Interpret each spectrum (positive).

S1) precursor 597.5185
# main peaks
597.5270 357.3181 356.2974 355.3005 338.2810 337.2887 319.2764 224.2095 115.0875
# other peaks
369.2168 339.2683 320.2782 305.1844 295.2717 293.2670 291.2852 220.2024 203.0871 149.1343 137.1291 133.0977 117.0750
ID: Tentatively CCCCCCCCCCCCCCC(=O)OC(CCCCCCC)CCCCCCC(=O)NC(CCCN)C(=O)O or a related isomer (C35H68N2O5, [M+H]+). Observed at 7.2 min.

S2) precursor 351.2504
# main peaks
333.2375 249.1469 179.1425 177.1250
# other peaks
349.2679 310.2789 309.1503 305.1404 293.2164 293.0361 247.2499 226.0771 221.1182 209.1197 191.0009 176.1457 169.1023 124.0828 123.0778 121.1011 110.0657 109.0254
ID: Small ions: 121.1011 C9H13+. Candidate ion formulas, none certain: C16H35N2O6+ (41% of fragment height). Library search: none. Observed at 7.3 min.

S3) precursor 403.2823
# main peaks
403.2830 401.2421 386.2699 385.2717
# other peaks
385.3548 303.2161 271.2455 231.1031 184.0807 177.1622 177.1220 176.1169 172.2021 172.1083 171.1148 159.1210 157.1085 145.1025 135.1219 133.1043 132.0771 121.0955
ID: Precursor loses H2O to 385.2717. Small ions: 145.1025 C11H13+. Formula: undetermined. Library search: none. Observed at 7.5 min.

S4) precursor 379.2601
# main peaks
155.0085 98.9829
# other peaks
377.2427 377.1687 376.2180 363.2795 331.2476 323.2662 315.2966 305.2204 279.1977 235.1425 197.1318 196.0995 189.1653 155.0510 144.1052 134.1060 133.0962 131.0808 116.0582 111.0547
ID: Small ions: 133.0962 C5H13N2O2+, 131.0808 C5H11N2O2+. Formula: undetermined. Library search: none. Observed at 7.6 min.

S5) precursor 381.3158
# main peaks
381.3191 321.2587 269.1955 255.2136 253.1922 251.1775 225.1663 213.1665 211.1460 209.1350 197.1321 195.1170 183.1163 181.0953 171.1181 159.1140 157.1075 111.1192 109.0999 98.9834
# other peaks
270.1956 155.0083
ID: Best ion formula, uncertain: C27H41O+. Some main peaks are unassigned, so the spectrum may be mixed. Observed at 7.9 min.

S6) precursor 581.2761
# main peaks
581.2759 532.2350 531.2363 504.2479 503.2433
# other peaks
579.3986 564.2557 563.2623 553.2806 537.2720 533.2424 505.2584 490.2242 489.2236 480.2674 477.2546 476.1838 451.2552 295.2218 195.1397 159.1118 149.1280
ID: Ion C34H37N4O5+, likely [M+H]+ of C34H36N4O5; structure open. Observed at 8.0 min.
Annotated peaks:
- 149.1280: C6H17N2O2+
- 159.1118: C7H15N2O2+
- 195.1397: C12H19O2+
- 476.1838: C31H26NO4+ loss of C3H11N3O
- 477.2546: C32H33N2O2+ loss of C2H4N2O3
- 480.2674: C31H34N3O2+ loss of C3H3NO3
- 503.2433: C32H31N4O2+ loss of C2H6O3
- 504.2479: C29H34N3O5+ loss of C5H3N
- 505.2584: C32H33N4O2+ loss of C2H4O3
- 531.2363: C33H31N4O3+ loss of CH6O2
- 553.2806: C33H37N4O4+ loss of CO
- 563.2623: C34H35N4O4+ loss of H2O
- 581.2759: precursor
Candidates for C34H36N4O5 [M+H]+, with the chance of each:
- 11% C=Cc1c2[nH]c(c1C)C=C1CC(CCC(=O)O)C(=C3c4[nH]c(c(C)c4C(=O)C3C(=O)OC)C=c3[nH]c(c(C)c3CC)=C2)N1
- 89% none of these

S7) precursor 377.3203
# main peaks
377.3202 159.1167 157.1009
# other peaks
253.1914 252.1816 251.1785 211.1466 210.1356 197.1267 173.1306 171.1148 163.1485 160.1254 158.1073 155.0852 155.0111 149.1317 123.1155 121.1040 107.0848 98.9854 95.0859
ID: Best ion formula, uncertain: C28H41+. Observed at 8.1 min.
Annotated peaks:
- 95.0859: C7H11+
- 107.0848: C8H11+
- 149.1317: C11H17+
- 155.0852: C12H11+
- 157.1009: C12H13+
- 159.1167: C12H15+
- 163.1485: C12H19+
- 211.1466: C16H19+ loss of C12H22
- 251.1785: C19H23+ loss of C9H18
- 377.3202: precursor

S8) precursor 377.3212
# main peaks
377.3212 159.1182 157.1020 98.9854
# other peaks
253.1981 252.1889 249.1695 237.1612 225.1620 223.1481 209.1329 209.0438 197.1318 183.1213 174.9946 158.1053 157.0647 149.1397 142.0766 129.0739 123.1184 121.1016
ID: Best ion formula, uncertain: C28H41+. Observed at 8.2 min.
Annotated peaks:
- 121.1016: C9H13+
- 157.1020: C12H13+
- 159.1182: C12H15+
- 197.1318: C15H17+ loss of C13H24
- 209.1329: C16H17+ loss of C12H24
- 223.1481: C17H19+ loss of C11H22
- 377.3212: precursor

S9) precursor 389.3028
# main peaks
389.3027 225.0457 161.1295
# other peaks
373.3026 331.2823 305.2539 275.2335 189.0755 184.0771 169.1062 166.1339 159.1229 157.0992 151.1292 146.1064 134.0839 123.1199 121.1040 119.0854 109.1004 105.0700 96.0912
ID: Small ions: 159.1229 C6H15N4O+, 119.0854 C9H11+, 105.0700 C8H9+. Formula: undetermined. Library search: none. Observed at 8.3 min.

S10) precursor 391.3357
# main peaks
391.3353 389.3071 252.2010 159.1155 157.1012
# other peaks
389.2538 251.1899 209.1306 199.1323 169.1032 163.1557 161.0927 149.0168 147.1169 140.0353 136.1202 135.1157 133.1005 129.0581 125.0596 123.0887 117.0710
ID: Small ions: 163.1557 C6H19N4O+, 157.1012 C12H13+, 147.1169 C11H15+, 117.0710 C9H9+. Formula: undetermined. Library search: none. Observed at 8.4 min.

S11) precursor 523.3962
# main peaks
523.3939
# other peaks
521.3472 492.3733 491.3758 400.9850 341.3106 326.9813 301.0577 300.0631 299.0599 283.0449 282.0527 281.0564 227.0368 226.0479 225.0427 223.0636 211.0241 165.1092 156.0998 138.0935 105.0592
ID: Likely siloxane background ion. This scan alone may not settle the call. Observed at 8.5 min.

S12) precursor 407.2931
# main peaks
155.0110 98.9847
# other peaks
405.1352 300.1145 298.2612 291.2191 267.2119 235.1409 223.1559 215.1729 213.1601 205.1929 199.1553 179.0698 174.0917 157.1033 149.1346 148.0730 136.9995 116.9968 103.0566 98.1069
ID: Best ion formula, uncertain: C21H44O5P+. This scan alone may not settle the call. Observed at 8.5 min.
Annotated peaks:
- 98.9847: H4O4P+
- 136.9995: C3H6O4P+
- 155.0110: C3H8O5P+

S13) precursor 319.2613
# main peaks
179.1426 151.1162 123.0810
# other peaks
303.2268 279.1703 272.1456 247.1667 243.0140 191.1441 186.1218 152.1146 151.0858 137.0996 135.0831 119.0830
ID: Candidate ion formulas, none certain: C21H35O2+ (31% of fragment height). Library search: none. Observed at 8.7 min.

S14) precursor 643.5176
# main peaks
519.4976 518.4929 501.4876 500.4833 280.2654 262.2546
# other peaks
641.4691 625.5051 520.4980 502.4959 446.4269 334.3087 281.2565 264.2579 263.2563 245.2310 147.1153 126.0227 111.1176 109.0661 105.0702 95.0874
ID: Tentatively CCCCCCCCCC=CCCC=CC(O)C(COP(=O)(O)CCN)NC(=O)CCCCCCCCCCCCCCC or a related isomer (C36H71N2O5P, [M+H]+). Observed at 8.8 min.
Annotated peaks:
- 105.0702: C8H9+
- 111.1176: C8H15+
- 262.2546: C18H32N+
- 280.2654: C18H34NO+
- 334.3087: C22H40NO+
- 500.4833: C34H62NO+ loss of C2H10NO4P
- 502.4959: C34H64NO+ loss of C2H8NO4P
- 518.4929: C34H64NO2+ loss of C2H8NO3P
- 625.5051: C36H70N2O4P+ loss of H2O
Candidates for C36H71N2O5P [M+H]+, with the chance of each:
- 34% CCCCCCCCCC=CCCC=CC(O)C(COP(=O)(O)CCN)NC(=O)CCCCCCCCCCCCCCC
- 66% none of these

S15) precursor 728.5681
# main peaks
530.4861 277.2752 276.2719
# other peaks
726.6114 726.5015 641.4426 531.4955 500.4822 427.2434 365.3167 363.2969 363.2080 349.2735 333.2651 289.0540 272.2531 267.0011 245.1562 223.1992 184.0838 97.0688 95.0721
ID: Best ion formula, uncertain: C41H78NO9+. Some main peaks are unassigned, so the spectrum may be mixed. Observed at 8.9 min.

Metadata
Species: Oculina patagonica
Instrument: maXis
Setting: 28 °C
Treatment: coral with the two vibrios in the same membrane
Method: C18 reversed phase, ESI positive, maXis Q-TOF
Material: coral tissue
Dataset: Metabolomes from O. patagonica - V. mediterranei - V. coralliilyticus co-cultures
